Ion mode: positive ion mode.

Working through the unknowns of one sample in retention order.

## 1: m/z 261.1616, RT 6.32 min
strong (>30%): 84.044 [C4H6NO+ loss of C11H15NO] 86.097 [C5H12N+ loss of C10H9NO2] 132.101 [C6H14NO2+ loss of C9H7N] 198.113 218.089 244.118
medium (5-30%): 81.067 86.105 121.077 [C7H9N2+ loss of C8H12O2] 130.051 130.061 130.069 136.956 142.063 143.074 144.085 146.056 159.098 167.084 [C8H11N2O2+ loss of C7H10] 170.052 174.078 176.985 177.980 187.087 [C11H11N2O+ loss of C4H10O] 191.132 198.131 233.095 245.093
Annotation: C15H21N2O2+; most likely C15H20N2O2 as [M+H]+. No structure assigned. This scan alone may not settle the call.

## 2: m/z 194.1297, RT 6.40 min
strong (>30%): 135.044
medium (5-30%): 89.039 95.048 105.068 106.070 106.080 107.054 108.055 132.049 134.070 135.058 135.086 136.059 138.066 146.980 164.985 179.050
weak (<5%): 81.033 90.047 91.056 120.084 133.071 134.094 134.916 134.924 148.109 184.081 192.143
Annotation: Best ion formula, uncertain: C10H16N3O+. This spectrum alone may not be enough to confirm it.

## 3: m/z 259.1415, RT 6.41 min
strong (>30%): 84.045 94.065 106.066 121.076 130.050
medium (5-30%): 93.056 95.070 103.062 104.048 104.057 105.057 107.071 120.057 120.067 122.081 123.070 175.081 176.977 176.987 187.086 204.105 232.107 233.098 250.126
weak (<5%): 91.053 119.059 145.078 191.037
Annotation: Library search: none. Candidate ion formulas, none certain: C10H19N4O4+ 0.16. Small ions: 84.045 C4H6NO+.

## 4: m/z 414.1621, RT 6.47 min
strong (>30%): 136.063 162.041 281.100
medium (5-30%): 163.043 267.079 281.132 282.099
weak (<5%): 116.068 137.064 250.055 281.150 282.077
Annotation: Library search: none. No formula scored well.

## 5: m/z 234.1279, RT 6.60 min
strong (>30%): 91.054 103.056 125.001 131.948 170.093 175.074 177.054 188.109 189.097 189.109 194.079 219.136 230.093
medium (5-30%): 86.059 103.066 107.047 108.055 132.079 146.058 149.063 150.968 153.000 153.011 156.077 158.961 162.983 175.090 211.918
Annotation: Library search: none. No formula scored well. Losses from the precursor: C6H6 to 156.077. Small ions: 86.059 C4H8NO+.

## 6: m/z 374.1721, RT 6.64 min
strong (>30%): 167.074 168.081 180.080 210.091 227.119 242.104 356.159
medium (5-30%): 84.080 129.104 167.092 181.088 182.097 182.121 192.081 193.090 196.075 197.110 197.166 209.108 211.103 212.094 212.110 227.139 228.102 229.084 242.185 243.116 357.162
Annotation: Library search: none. Candidate ion formulas, none certain: C20H22F2N3O2+ 0.12. Losses from the precursor: H2O to 356.159. Small ions: 129.104 C6H13N2O+, 84.080 C5H10N+.

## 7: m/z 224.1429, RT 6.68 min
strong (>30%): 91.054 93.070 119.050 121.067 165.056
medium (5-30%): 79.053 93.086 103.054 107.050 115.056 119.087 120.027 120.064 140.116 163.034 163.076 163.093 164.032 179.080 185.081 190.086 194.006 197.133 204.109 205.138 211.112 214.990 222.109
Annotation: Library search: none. Candidate ion formulas, none certain: C16H18N+ 0.34. Small ions: 93.070 C7H9+.

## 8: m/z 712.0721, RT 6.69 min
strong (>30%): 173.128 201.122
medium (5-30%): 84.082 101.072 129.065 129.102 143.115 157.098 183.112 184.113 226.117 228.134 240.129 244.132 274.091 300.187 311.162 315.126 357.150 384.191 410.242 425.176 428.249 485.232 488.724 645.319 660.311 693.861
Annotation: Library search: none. No formula scored well. Small ions: 101.072 C4H9N2O+, 84.082 C5H10N+.

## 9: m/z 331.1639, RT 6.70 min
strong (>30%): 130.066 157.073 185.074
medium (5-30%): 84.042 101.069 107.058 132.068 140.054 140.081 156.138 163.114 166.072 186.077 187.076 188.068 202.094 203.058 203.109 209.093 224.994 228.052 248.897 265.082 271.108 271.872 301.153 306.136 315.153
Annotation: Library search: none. No formula scored well. Losses from the precursor: CH2O to 301.153. Small ions: 101.069 C4H9N2O+.

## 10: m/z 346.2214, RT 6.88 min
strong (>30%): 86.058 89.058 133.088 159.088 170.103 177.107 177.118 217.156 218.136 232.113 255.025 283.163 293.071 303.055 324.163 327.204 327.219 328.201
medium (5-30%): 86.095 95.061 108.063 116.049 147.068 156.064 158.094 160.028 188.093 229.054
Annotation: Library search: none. No formula scored well. Small ions: 95.061 C5H7N2+, 89.058 C4H9O2+, 86.095 C5H12N+.

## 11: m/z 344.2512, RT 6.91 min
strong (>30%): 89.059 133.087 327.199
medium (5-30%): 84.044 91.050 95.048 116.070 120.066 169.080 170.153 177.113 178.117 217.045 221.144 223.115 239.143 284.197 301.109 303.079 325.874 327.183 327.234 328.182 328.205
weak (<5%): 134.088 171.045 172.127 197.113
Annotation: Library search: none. No formula scored well. Small ions: 116.070 C5H10NO2+, 89.059 C4H9O2+.

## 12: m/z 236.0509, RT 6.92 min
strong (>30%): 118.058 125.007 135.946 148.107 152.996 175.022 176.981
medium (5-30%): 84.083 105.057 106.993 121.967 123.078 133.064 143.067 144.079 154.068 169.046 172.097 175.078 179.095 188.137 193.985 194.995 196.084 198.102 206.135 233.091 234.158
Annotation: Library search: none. No formula scored well.

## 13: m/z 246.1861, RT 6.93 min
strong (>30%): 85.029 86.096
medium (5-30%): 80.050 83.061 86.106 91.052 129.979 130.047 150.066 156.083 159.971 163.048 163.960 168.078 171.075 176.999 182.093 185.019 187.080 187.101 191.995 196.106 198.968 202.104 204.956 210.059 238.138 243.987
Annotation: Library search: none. No formula scored well. Small ions: 86.096 C5H12N+, 80.050 C5H6N+.

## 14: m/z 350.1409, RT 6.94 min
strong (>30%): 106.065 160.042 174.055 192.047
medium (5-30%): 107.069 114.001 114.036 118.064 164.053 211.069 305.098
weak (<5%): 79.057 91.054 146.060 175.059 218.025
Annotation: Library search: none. Candidate ion formulas, none certain: C13H24N3O6S+ 0.12.

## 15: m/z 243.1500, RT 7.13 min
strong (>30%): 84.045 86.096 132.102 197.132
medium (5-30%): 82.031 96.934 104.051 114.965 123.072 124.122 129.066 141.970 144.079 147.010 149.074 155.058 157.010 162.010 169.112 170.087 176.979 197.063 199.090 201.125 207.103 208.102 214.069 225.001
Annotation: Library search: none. No formula scored well. Small ions: 86.096 C5H12N+, 84.045 C4H6NO+, 82.031 C4H4NO+.

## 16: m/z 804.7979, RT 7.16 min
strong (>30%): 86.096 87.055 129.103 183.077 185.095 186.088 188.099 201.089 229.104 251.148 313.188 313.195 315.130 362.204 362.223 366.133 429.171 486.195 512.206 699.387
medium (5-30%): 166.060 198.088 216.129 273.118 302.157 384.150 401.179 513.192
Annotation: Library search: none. No formula scored well. Small ions: 87.055 C3H7N2O+, 86.096 C5H12N+.

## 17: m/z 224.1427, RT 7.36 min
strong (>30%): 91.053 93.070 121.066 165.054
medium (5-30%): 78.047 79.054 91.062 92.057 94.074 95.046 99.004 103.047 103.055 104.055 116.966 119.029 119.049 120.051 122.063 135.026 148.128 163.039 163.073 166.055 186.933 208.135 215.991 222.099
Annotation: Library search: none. Candidate ion formulas, none certain: C11H18N3O2+ 0.09.

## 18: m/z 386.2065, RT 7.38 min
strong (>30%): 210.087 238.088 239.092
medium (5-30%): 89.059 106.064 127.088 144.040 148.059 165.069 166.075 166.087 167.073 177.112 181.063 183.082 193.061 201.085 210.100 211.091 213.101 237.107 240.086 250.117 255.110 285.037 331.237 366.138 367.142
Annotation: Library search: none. No formula scored well. Small ions: 89.059 C4H9O2+.

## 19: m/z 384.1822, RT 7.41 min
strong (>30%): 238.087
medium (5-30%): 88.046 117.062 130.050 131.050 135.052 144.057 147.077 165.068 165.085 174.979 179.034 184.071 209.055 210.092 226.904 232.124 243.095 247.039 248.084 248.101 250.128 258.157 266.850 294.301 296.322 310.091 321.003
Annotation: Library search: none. No formula scored well.
